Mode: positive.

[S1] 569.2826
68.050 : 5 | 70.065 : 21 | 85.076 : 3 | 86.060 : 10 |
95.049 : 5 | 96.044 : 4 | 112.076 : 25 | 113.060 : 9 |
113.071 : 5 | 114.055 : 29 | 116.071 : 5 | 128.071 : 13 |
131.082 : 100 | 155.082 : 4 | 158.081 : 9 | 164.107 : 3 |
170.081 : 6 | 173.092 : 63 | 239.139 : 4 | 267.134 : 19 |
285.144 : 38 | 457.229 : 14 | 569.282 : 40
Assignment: Ranked ion formulas (unconfirmed): C26H41N4O10+ (score 0.12, explains 100%); C31H41N2O8+ (score 0.08, explains 100%). Low-mass fragments fit 116.071 C5H10NO2+, 86.060 C4H8NO+, 70.065 C4H8N+. Retention time: 3.7 min.

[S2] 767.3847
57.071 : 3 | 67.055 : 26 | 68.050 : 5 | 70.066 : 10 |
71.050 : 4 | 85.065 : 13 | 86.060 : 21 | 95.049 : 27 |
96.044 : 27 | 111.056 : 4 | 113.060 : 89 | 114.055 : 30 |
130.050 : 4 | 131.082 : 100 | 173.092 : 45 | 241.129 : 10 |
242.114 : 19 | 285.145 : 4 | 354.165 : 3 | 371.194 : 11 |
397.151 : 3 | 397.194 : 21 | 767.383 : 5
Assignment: Likely formula C33H56N6O13 ([M+Na]+, ion C33H56N6NaO13+). Another ion of the same compound would help confirm this. Estimated probability 0.71. Retention time: 3.1 min.
Fragment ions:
- 67.055 C5H7+
- 68.050 C4H6N+
- 70.066 C4H8N+
- 71.050 C4H7O+
- 85.065 C5H9O+
- 86.060 C4H8NO+
- 95.049 C6H7O+
- 96.044 C5H6NO+
- 113.060 C6H9O2+
- 114.055 C5H8NO2+
- 130.050 C5H8NO3+
- 131.082 C5H11N2O2+
- 767.383 C33H56N6NaO13+ (precursor)

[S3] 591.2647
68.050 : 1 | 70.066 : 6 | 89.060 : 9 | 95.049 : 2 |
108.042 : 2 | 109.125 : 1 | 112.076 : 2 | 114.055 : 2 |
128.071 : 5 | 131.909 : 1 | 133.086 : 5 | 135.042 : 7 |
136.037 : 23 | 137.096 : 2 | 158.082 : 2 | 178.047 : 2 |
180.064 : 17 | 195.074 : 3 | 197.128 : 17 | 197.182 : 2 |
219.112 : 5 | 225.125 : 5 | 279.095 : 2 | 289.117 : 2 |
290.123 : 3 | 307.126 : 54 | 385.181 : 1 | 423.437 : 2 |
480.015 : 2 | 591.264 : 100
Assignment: Low-mass fragments fit 89.060 C4H9O2+, 70.066 C4H8N+. Retention time: 3.7 min.

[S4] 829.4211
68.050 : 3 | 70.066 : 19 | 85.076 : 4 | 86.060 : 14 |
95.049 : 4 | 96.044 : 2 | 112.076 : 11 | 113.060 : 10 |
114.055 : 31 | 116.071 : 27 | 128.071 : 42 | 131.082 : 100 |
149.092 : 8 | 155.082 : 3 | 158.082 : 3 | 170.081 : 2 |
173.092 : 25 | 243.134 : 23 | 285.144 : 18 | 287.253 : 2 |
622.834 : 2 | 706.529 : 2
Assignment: Low-mass fragments fit 116.071 C5H10NO2+, 86.060 C4H8NO+, 70.066 C4H8N+. Retention time: 3.7 min.

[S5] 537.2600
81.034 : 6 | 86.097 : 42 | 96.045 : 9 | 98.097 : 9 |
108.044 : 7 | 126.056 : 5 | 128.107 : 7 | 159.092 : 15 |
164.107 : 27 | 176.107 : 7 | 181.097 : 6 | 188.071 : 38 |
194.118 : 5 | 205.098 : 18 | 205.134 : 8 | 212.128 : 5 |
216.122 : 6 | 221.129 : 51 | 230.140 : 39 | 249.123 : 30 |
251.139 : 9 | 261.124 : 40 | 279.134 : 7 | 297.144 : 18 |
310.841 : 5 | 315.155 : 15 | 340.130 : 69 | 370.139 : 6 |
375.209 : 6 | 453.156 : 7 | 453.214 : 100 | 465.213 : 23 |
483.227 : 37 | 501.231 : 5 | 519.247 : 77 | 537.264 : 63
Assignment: Ranked ion formulas (unconfirmed): C30H37N2O7+ (score 0.30, explains 100%). Neutral losses: 3 H2O to 483.227. Low-mass fragments fit 98.097 C6H12N+, 86.097 C5H12N+. Retention time: 3.4 min.

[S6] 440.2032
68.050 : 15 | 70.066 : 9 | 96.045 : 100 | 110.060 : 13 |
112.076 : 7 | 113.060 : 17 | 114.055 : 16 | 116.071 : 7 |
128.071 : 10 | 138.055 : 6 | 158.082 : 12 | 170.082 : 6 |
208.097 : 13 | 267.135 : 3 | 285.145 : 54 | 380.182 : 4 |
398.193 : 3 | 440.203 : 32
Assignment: Ranked ion formulas (unconfirmed): C20H30N3O8+ (score 0.09, explains 100%). Low-mass fragments fit 116.071 C5H10NO2+, 114.055 C5H8NO2+, 70.066 C4H8N+, 68.050 C4H6N+. Retention time: 3.4 min.

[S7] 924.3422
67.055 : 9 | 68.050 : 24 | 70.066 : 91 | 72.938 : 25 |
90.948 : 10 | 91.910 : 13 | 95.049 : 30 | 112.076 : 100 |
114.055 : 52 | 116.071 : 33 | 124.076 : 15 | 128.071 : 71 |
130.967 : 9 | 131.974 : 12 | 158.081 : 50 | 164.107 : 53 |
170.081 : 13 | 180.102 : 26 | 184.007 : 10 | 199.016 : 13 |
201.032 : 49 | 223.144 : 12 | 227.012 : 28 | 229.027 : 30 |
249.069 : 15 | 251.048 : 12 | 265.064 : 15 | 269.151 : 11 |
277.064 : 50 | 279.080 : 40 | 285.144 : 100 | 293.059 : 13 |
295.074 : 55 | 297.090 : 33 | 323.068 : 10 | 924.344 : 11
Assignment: Low-mass fragments fit 116.071 C5H10NO2+, 114.055 C5H8NO2+, 70.066 C4H8N+, 68.050 C4H6N+, 67.055 C5H7+. Retention time: 3.8 min.

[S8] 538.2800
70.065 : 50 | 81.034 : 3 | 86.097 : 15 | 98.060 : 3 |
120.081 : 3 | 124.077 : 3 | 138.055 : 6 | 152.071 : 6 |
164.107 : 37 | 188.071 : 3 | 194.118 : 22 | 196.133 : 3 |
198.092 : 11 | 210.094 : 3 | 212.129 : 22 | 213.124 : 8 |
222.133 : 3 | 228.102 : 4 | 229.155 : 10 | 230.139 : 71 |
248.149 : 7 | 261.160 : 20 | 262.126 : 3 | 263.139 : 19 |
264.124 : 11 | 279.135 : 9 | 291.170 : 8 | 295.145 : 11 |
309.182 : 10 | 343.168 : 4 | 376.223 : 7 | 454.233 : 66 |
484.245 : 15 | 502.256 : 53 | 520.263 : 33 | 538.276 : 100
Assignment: Likely formula C26H39N3O9 ([M+H]+, ion C26H40N3O9+). Class: Carboxylic acids and derivatives. This scan alone may not settle the call. Estimated probability 0.90. Retention time: 3.5 min.
Fragment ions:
- 70.065 C4H8N+
- 86.097 C5H12N+
- 98.060 C5H8NO+
- 120.081 C8H10N+
- 138.055 C7H8NO2+
- 152.071 C8H10NO2+
- 164.107 C10H14NO+
- 188.071 C11H10NO2+
- 194.118 C11H16NO2+
- 198.092 C13H12NO+
- 212.129 C11H18NO3+
- 213.124 C10H17N2O3+
- 222.133 C9H20NO5+
- 228.102 C14H14NO2+
- 229.155 C11H21N2O3+
- 230.139 C11H20NO4+
- 248.149 C11H22NO5+
- 261.160 C15H21N2O2+
- 263.139 C14H19N2O3+
- 264.124 C14H18NO4+
- 279.135 C14H19N2O4+
- 291.170 C16H23N2O3+
- 295.145 C18H19N2O2+
- 309.182 C16H25N2O4+
- 376.223 C20H30N3O4+
- 454.233 C25H32N3O5+
- 484.245 C26H34N3O6+
- 502.256 C26H36N3O7+
- 520.263 C26H38N3O8+
- 538.276 C26H40N3O9+ (precursor)
Candidates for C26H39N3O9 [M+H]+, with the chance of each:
- CCC(C)C(NC(=O)C1CCCN1C(=O)C(Cc1ccccc1)NCC(=O)C(O)C(O)C(O)CO)C(=O)O (in silico), p=7%
- CC(C)CC(NC(=O)C1CCCN1C(=O)C(Cc1ccccc1)NCC(=O)C(O)C(O)C(O)CO)C(=O)O (in silico), p=6%
- something else, p=87%

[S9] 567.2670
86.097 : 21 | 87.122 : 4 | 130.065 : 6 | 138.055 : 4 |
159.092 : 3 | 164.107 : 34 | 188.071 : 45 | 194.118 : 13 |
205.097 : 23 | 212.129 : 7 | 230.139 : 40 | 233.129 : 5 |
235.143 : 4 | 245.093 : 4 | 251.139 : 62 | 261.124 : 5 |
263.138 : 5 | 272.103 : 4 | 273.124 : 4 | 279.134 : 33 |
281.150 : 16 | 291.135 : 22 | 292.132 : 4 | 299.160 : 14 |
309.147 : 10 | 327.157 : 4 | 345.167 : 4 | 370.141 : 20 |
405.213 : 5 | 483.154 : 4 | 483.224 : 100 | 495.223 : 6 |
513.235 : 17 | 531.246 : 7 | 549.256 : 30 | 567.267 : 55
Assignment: Ranked ion formulas (unconfirmed): C31H39N2O8+ (score 0.14, explains 100%). Neutral losses: H2O to 549.256, 3 H2O to 513.235. Low-mass fragments fit 86.097 C5H12N+. Retention time: 3.5 min.

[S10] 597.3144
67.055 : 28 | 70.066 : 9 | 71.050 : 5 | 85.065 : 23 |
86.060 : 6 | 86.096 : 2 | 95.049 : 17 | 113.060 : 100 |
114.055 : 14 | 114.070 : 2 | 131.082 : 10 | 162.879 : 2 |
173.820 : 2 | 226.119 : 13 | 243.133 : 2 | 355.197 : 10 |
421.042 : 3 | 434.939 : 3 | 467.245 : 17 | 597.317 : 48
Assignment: Low-mass fragments fit 114.055 C5H8NO2+, 86.060 C4H8NO+, 70.066 C4H8N+, 67.055 C5H7+. Retention time: 3.1 min.

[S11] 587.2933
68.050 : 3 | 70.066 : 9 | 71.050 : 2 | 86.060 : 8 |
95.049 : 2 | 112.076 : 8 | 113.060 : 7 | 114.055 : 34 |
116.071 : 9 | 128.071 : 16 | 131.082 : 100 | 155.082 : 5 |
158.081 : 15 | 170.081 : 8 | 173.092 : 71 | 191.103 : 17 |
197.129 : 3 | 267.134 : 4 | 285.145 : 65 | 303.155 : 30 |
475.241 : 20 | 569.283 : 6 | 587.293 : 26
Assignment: Likely formula C26H42N4O11 ([M+H]+, ion C26H43N4O11+). This scan alone may not settle the call. Estimated probability 0.89. Retention time: 3.4 min.
Fragment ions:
- 70.066 C4H8N+
- 86.060 C4H8NO+
- 112.076 C6H10NO+
- 113.060 C6H9O2+
- 114.055 C5H8NO2+
- 116.071 C5H10NO2+
- 128.071 C6H10NO2+
- 131.082 C5H11N2O2+
- 155.082 C7H11N2O2+
- 158.081 C7H12NO3+
- 170.081 C8H12NO3+
- 173.092 C7H13N2O3+
- 191.103 C7H15N2O4+
- 285.145 C13H21N2O5+
- 303.155 C13H23N2O6+
- 569.283 C26H41N4O10+
- 587.293 C26H43N4O11+ (precursor)
Candidates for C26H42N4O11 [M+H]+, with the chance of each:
- CC(=O)NC(CCCN(O)C(=O)C=C(C)CCOC(=O)C(CCCN(O)C(=O)C=C(C)CCO)NC(C)=O)C(=O)O (in silico), p=18%
- something else, p=82%

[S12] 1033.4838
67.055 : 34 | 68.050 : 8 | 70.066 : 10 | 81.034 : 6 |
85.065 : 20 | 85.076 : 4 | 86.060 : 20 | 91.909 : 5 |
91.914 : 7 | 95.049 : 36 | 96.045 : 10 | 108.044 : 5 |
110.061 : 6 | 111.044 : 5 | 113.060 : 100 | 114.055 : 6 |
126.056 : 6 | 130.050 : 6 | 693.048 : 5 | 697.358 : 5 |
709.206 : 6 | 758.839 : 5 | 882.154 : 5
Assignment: Low-mass fragments fit 114.055 C5H8NO2+, 86.060 C4H8NO+, 70.066 C4H8N+, 68.050 C4H6N+, 67.055 C5H7+. Retention time: 3.1 min.

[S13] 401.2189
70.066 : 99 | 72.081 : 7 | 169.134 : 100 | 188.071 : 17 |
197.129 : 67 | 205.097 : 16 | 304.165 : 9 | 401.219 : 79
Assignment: [M+H]+ of C21H28N4O4; a weak lead is CC(C)C(NC(=O)C1CCCN1)C(=O)NC(Cc1c[nH]c2ccccc12)C(=O)O or something close to it. Class: Carboxylic acids and derivatives. Estimated probability 0.66. Retention time: 3.3 min.
Fragment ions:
- 70.066 C4H8N+
- 72.081 C4H10N+
- 169.134 C9H17N2O+
- 188.071 C11H10NO2+
- 197.129 C10H17N2O2+
- 205.097 C11H13N2O2+
- 304.165 C16H22N3O3+
- 401.219 C21H29N4O4+ (precursor)
Candidates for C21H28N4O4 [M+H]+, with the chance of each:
- CC(C)C(NC(=O)C1CCCN1)C(=O)NC(Cc1c[nH]c2ccccc12)C(=O)O, p=66%
- something else, p=34%

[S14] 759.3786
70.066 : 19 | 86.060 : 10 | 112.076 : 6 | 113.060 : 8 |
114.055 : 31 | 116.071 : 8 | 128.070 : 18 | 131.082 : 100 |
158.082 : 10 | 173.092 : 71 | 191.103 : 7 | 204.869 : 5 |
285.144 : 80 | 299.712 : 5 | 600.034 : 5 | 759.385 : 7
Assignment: Likely formula C33H54N6O14 ([M+H]+, ion C33H55N6O14+). Class: Carboxylic acids and derivatives. This scan alone may not settle the call. Estimated probability 0.79. Retention time: 3.2 min.
Fragment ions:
- 70.066 C4H8N+
- 86.060 C4H8NO+
- 112.076 C6H10NO+
- 113.060 C6H9O2+
- 114.055 C5H8NO2+
- 116.071 C5H10NO2+
- 128.070 C6H10NO2+
- 131.082 C5H11N2O2+
- 158.082 C7H12NO3+
- 173.092 C7H13N2O3+
- 759.385 C33H55N6O14+ (precursor)

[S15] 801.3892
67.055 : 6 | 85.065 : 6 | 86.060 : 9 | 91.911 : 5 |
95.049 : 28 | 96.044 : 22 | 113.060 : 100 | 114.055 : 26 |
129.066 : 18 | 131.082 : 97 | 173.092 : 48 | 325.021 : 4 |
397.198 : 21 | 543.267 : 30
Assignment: Low-mass fragments fit 114.055 C5H8NO2+, 86.060 C4H8NO+, 67.055 C5H7+. Retention time: 3.3 min.

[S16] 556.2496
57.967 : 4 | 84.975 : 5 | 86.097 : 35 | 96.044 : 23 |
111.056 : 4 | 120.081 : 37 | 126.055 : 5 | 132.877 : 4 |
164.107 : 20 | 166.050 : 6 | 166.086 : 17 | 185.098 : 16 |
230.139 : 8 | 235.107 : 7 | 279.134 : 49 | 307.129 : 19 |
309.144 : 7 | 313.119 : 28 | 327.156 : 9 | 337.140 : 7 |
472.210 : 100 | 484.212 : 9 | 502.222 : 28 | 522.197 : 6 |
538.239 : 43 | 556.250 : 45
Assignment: Ranked ion formulas (unconfirmed): C28H39NNaO9+ (score 0.48, explains 97%). Neutral losses: H2O to 538.239, 3 H2O to 502.222. Low-mass fragments fit 86.097 C5H12N+. Retention time: 3.3 min.

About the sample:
Listed for the study as a whole: Phaeomoniella chlamydospora, Phaeoacremonium aleophilum, Eutypa lata
Mass spectrometer: Q Exactive
Study design: Non-targeted metabolomics of extracts from cultures of grapevine trunk disease fungi, aimed at detecting siderophores. Runs include culture extracts, blanks and pooled QC samples.
Material: fungal culture extract
Dataset: Fungal Siderophores
